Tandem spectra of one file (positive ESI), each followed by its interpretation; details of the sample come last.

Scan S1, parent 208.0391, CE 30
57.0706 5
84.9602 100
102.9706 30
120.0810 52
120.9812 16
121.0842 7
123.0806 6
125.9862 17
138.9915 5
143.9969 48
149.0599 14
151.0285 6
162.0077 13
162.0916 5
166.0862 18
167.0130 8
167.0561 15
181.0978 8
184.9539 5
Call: Likely calcium adduct ion: CaC7H10N3O2+. This scan alone may not settle the call. (p = 0.79) The spectrum may be mixed. It comes off at 599 s.

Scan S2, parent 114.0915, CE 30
55.0549 1 C4H7+ (loss of C2H5NO)
59.0499 2 C3H7O+ (loss of C3H5N)
68.0501 10 C4H6N+ (loss of C2H6O)
69.0341 1 C4H5O+ (loss of C2H7N)
69.0705 6 C5H9+ (loss of CH3NO)
70.0294 9 C3H4NO+ (loss of C3H8)
70.0658 4 C4H8N+ (loss of C2H4O)
71.0297 13
72.0450 3 C3H6NO+ (loss of C3H6)
72.0814 3 C4H10N+ (loss of C2H2O)
72.9376 2
73.0472 1
73.0654 2 C4H9O+ (loss of C2H3N)
74.0607 3 C3H8NO+ (loss of C3H4)
74.0970 1
79.0548 4 C6H7+ (loss of H2O + NH3)
80.0349 7
86.0605 5 C4H8NO+ (loss of C2H4)
86.0717 2
87.0445 4
91.0014 1
91.0577 6
96.0084 6
96.0447 2
96.0812 4 C6H10N+ (loss of H2O)
97.0652 2 C6H9O+ (loss of NH3)
98.0240 1
114.0915 100 C6H12NO+ precursor
Call: Likely formula C6H11NO ([M+H]+, ion C6H12NO+). (p = 0.75) The spectrum may be mixed. It comes off at 599 s.
Chance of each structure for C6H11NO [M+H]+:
  15% Caprolactam, OC1=NCCCCC1
  6% 2-hydroxyhexanenitrile, CCCCC(O)C#N
  79% something else

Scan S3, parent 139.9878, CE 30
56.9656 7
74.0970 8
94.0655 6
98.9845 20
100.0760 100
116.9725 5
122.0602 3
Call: Not annotated. The spectrum may be mixed. It comes off at 599 s.

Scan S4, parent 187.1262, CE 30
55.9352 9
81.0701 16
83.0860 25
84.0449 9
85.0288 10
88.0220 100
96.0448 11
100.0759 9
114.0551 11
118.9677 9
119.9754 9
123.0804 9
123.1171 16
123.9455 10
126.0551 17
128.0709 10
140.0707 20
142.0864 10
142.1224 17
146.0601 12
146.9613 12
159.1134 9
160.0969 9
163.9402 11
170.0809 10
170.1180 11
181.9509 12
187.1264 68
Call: Fragments with one fitting formula: 123.1171 C9H15+, 83.0860 C6H11+, 81.0701 C6H9+. The spectrum may be mixed. It comes off at 599 s.

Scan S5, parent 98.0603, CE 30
53.0394 4 C4H5+ (loss of CH3NO)
55.0186 7 C3H3O+ (loss of C2H5N)
55.0550 11 C4H7+ (loss of HNCO)
56.0503 8 C3H6N+ (loss of C2H2O)
56.9656 7
57.0342 4 C3H5O+ (loss of C2H3N)
57.0706 6
69.0341 8 C4H5O+ (loss of CH3N)
69.0454 4
70.0294 5 C3H4NO+ (loss of C2H4)
70.0658 61 C4H8N+ (loss of CO)
71.0498 6 C4H7O+ (loss of HCN)
71.0610 4
79.0547 10
80.0500 7 C5H6N+ (loss of H2O)
81.0340 3 C5H5O+ (loss of NH3)
81.0704 13
82.0293 3 C4H4NO+ (loss of CH4)
87.0044 3
98.0604 100 C5H8NO+ precursor
Call: Best ion formula, uncertain: C5H8NO+. (p = 0.66) The spectrum may be mixed. It comes off at 599 s.

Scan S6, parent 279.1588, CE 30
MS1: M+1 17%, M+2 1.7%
57.0707 28 C4H9+
149.0233 100 C8H5O3+
150.0266 6
Call: [M+H]+ of C16H22O4; a weak lead is Dibutyl phthalate, CCCCOC(=O)c1ccccc1C(=O)OCCCC or something close to it. (p = 0.55). It comes off at 600 s.
Chance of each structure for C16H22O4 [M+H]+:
  55% Dibutyl phthalate, CCCCOC(=O)c1ccccc1C(=O)OCCCC
  11% Diisobutyl phthalate, CC(C)COC(=O)c1ccccc1C(=O)OCC(C)C
  34% something else

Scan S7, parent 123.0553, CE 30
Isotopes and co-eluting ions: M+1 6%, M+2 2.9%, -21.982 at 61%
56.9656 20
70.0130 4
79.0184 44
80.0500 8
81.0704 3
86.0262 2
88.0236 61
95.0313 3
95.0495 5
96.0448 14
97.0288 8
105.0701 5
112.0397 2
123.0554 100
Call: Likely formula C6H6N2O ([M+H]+, ion C6H7N2O+). It comes off at 600 s.

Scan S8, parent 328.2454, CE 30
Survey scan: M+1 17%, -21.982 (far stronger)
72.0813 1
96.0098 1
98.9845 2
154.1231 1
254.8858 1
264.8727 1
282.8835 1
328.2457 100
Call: Ion formula C16H35NNaO4+; adduct and structure open. This ion alone may not settle the call. It comes off at 600 s.

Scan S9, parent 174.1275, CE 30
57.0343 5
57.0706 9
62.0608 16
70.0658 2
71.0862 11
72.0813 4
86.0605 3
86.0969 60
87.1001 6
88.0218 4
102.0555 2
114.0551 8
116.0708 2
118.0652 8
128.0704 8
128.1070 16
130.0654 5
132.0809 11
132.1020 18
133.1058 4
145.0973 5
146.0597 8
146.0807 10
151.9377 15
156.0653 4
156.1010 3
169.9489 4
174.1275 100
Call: Best ion formula, uncertain: C12H16N+. The spectrum may be mixed. It comes off at 600 s.

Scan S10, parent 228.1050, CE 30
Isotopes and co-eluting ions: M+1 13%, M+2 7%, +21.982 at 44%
57.0706 4
95.0858 4
112.0218 100 C5H6NS+
119.9755 4
123.9455 5
128.9509 8
146.9611 15
163.9403 18
163.9641 7
181.9508 38
182.0974 4
186.9566 5
204.9670 5
210.0946 14 C11H16NOS+ (loss of H2O)
211.1027 5
228.1040 8 C11H18NO2S+ precursor
Call: Best ion formula, uncertain: C11H18NO2S+. (p = 0.81). It comes off at 600 s.

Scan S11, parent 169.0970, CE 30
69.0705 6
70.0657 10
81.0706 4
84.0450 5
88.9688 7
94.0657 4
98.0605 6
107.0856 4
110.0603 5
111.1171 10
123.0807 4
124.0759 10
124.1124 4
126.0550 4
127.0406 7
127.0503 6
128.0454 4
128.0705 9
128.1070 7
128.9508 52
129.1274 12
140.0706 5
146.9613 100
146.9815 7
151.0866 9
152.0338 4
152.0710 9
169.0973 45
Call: Best ion formula, uncertain: C8H13N2O2+. Much of the strong signal is not assigned to this ion. The spectrum may be mixed. It comes off at 600 s.

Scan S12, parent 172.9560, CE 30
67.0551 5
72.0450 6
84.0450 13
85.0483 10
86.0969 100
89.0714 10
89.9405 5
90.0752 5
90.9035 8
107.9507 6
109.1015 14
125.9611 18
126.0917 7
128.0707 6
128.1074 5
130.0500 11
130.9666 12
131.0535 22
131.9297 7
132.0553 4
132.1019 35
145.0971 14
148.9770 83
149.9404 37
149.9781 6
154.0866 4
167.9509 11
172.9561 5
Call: Unknown. It comes off at 601 s.

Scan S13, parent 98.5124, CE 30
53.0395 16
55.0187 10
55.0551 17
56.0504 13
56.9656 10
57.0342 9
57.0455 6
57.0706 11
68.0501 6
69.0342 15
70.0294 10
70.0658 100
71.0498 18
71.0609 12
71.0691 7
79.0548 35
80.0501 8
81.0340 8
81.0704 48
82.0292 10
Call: No annotation. It comes off at 602 s.

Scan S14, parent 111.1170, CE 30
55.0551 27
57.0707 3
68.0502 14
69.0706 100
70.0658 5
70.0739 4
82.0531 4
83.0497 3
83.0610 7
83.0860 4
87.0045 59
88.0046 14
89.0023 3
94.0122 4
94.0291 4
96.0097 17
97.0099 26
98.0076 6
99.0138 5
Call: Best ion formula, uncertain: C8H15+. The spectrum may be mixed. It comes off at 602 s.

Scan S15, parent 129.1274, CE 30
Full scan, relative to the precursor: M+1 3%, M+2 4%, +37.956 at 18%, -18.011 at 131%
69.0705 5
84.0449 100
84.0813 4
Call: Best ion formula, uncertain: C8H17O+. This ion alone may not settle the call. Much of the strong signal is not assigned to this ion. It comes off at 602 s.

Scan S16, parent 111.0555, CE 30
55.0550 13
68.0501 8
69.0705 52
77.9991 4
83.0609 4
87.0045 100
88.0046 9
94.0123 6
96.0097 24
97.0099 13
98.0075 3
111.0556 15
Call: Fragments with one fitting formula: 68.0501 C4H6N+. The spectrum may be mixed. It comes off at 602 s.

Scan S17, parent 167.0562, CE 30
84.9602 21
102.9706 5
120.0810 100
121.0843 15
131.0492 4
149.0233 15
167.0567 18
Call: Best ion formula, uncertain: C6H7N4O2+. The call may need more than this one scan. Much of the strong signal is not assigned to this ion. The spectrum may be mixed. It comes off at 602 s.

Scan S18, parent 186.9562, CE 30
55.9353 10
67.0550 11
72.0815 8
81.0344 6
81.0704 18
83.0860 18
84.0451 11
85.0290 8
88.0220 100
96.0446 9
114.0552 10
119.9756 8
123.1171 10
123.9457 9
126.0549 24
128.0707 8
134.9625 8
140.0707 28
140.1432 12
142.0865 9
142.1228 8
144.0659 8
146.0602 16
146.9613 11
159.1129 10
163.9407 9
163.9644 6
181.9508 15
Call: No annotation. The spectrum may be mixed. It comes off at 602 s.

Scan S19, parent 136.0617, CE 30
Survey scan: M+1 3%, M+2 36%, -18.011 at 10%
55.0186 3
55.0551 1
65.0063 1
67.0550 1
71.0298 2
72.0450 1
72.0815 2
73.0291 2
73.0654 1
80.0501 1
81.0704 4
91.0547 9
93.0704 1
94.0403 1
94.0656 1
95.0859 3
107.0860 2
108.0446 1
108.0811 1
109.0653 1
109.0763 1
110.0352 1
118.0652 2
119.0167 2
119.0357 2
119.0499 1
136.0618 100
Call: Best ion formula, uncertain: C5H6N5+. It comes off at 603 s.

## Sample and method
Organism: Mus musculus
Acquired on: Thermo Q Exactive Orbitrap
Time: day 21 after surgery
Material: kidney
Strain: C57BL/6
Method: positive mode
Treatment: sham surgery
Study: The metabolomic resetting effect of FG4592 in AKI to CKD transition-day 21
